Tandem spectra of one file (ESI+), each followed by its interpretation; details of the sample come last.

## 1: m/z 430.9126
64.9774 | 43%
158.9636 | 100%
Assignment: Likely inorganic or metal-containing ion. Estimated probability 0.65. Retention 16.2 min.

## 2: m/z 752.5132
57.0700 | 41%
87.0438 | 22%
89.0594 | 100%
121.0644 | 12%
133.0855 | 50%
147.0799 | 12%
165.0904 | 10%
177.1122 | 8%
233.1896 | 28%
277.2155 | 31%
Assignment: [M+NH4]+ of C38H70O13, probably CC(C)(C)CC(C)(C)c1ccc(OCCOCCOCCOCCOCCOCCOCCOCCOCCOCCOCCOCCO)cc1. Class: Benzene and substituted derivatives. Estimated probability 0.75. Retention 16.2 min.
Structure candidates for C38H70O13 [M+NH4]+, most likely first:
CC(C)(C)CC(C)(C)c1ccc(OCCOCCOCCOCCOCCOCCOCCOCCOCCOCCOCCOCCO)cc1: 75%
CCCCCCCCc1ccc(OCCOCCOCCOCCOCCOCCOCCOCCOCCOCCOCCOCCO)cc1: 4%
none of these: 21%
Peaks:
m/z 57.0700 C4H9+
m/z 87.0438 C4H7O2+
m/z 89.0594 C4H9O2+
m/z 121.0644 C8H9O+
m/z 133.0855 C6H13O3+
m/z 147.0799 C10H11O+
m/z 165.0904 C10H13O2+
m/z 177.1122 C8H17O4+
m/z 233.1896 C16H25O+
m/z 277.2155 C18H29O2+

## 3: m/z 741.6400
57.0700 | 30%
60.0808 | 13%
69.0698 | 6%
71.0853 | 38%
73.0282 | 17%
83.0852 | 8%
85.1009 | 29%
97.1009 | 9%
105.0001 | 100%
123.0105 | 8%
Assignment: Low-mass fragments fit 97.1009 C7H13+, 85.1009 C6H13+, 83.0852 C6H11+, 73.0282 C3H5O2+, 71.0853 C5H11+, 69.0698 C5H9+, 60.0808 C3H10N+, 57.0700 C4H9+. Formula: undetermined. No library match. Retention 16.2 min.

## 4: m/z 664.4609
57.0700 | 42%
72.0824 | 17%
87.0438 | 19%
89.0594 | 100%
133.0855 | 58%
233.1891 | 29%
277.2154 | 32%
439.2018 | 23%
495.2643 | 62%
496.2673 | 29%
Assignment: Best ion formula, uncertain: C34H66NO11+. Estimated probability 0.79. Retention 16.2 min.
Peaks:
m/z 57.0700 C4H9+
m/z 87.0438 C4H7O2+
m/z 89.0594 C4H9O2+
m/z 133.0855 C6H13O3+
m/z 233.1891 C16H25O+
m/z 277.2154 C18H29O2+

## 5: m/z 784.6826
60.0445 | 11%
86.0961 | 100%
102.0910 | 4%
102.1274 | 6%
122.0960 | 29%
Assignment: Low-mass fragments fit 122.0960 C8H12N+, 102.1274 C6H16N+, 86.0961 C5H12N+, 60.0445 C2H6NO+. Commonly read as 86.0961 (leucine or isoleucine immonium), though other structures fit. Formula: undetermined. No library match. Retention 16.2 min.

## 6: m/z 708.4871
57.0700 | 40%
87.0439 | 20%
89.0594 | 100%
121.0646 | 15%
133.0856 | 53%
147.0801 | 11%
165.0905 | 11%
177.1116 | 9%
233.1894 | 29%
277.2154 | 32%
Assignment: [M+NH4]+ of C36H66O12, probably Octoxynol-11, CC(C)(C)CC(C)(C)c1ccc(OCCOCCOCCOCCOCCOCCOCCOCCOCCOCCOCCO)cc1. Class: Benzene and substituted derivatives. Estimated probability 0.76. Retention 16.2 min.
Structure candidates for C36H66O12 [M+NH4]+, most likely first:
Octoxynol-11, CC(C)(C)CC(C)(C)c1ccc(OCCOCCOCCOCCOCCOCCOCCOCCOCCOCCOCCO)cc1: 76%
CCCCCCCCc1ccc(OCCOCCOCCOCCOCCOCCOCCOCCOCCOCCOCCO)cc1: 3%
none of these: 21%
Peaks:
m/z 57.0700 C4H9+
m/z 87.0439 C4H7O2+
m/z 89.0594 C4H9O2+
m/z 121.0646 C8H9O+
m/z 133.0856 C6H13O3+
m/z 147.0801 C10H11O+
m/z 165.0905 C10H13O2+
m/z 177.1116 C8H17O4+
m/z 233.1894 C16H25O+
m/z 277.2154 C18H29O2+

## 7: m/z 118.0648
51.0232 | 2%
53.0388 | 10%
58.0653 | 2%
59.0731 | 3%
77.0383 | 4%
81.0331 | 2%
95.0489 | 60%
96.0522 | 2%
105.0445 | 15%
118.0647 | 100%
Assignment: Best ion formula, uncertain: C8H8N+. Retention 16.2 min.

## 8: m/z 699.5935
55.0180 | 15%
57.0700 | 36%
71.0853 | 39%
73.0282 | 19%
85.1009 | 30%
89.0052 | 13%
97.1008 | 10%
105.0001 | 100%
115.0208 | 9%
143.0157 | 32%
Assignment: Best ion formula, uncertain: C42H83O5S+. A better scan would help confirm this. Estimated probability 0.70. Retention 16.2 min.
Structure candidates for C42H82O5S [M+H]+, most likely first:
octadecyl 3-(3-octadecoxy-3-oxopropyl)sulfinylpropanoate, CCCCCCCCCCCCCCCCCCOC(=O)CCS(=O)CCC(=O)OCCCCCCCCCCCCCCCCCC: 17%
none of these: 83%
Peaks:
m/z 55.0180 C3H3O+
m/z 57.0700 C4H9+
m/z 71.0853 C5H11+
m/z 73.0282 C3H5O2+
m/z 85.1009 C6H13+
m/z 89.0052 C3H5OS+
m/z 97.1008 C7H13+
m/z 105.0001 C3H5O2S+
m/z 115.0208 C5H7OS+
m/z 143.0157 C6H7O2S+

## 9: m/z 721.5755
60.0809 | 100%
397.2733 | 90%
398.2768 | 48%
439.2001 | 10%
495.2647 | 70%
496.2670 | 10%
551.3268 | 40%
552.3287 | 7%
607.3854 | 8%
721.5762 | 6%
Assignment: Best ion formula, uncertain: C42H82NaO5S+. This ion alone may not settle the call. Much of the strong signal is not assigned to this ion. Retention 16.2 min.

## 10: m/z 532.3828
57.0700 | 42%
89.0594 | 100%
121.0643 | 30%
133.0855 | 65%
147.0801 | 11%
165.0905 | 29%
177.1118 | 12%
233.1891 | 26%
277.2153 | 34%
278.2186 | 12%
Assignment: [M+NH4]+ of C28H50O8, probably CC(C)(C)CC(C)(C)c1ccc(OCCOCCOCCOCCOCCOCCOCCO)cc1. Class: Benzene and substituted derivatives. Estimated probability 0.78. Retention 16.3 min.
Structure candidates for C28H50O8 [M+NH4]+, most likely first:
CC(C)(C)CC(C)(C)c1ccc(OCCOCCOCCOCCOCCOCCOCCO)cc1: 78%
none of these: 22%
Peaks:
m/z 57.0700 C4H9+
m/z 121.0643 C8H9O+
m/z 147.0801 C10H11O+
m/z 165.0905 C10H13O2+
m/z 233.1891 C16H25O+
m/z 277.2153 C18H29O2+

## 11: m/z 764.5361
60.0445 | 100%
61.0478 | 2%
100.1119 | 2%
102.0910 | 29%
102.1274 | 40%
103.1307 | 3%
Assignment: Low-mass fragments fit 102.1274 C6H16N+, 102.0910 C5H12NO+, 60.0445 C2H6NO+. Formula: undetermined. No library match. Retention 16.2 min.

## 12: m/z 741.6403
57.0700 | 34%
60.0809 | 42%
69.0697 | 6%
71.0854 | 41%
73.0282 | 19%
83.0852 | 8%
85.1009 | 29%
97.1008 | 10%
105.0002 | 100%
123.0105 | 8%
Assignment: Low-mass fragments fit 97.1008 C7H13+, 85.1009 C6H13+, 83.0852 C6H11+, 73.0282 C3H5O2+, 71.0854 C5H11+, 69.0697 C5H9+, 60.0809 C3H10N+, 57.0700 C4H9+. Formula: undetermined. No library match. Retention 16.2 min.

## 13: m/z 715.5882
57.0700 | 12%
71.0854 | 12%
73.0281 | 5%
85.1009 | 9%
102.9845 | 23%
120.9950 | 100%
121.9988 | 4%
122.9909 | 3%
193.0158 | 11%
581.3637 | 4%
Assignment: Low-mass fragments fit 85.1009 C6H13+, 71.0854 C5H11+, 57.0700 C4H9+. Ranked ion formulas (unconfirmed): C42H83O6S+, score 0.19. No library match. Retention 16.2 min.

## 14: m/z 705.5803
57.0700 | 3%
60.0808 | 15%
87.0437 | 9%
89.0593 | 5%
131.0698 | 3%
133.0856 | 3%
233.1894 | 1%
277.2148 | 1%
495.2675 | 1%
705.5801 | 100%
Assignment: Low-mass fragments fit 133.0856 C6H13O3+, 131.0698 C6H11O3+, 89.0593 C4H9O2+, 87.0437 C4H7O2+, 60.0808 C3H10N+, 57.0700 C4H9+. Commonly read as 133.0856 (polyethylene glycol unit), 89.0593 (polyethylene glycol unit), though other structures fit. Formula: undetermined. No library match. Retention 16.2 min.

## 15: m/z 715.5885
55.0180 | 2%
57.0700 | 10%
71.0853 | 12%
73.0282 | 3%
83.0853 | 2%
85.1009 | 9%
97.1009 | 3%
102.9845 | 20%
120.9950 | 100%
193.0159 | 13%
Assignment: Low-mass fragments fit 85.1009 C6H13+, 71.0853 C5H11+, 57.0700 C4H9+. Ranked ion formulas (unconfirmed): C42H83O6S+, score 0.15. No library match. Retention 16.2 min.

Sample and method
Source: Staphylococcus aureus
MS platform: Q Exactive Plus
Extract: trypsin digest in MeOH/H2O 1:1
Strain: SA113
Material: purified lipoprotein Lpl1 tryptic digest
Project: Staphylococcus aureus lipopeptides
Repository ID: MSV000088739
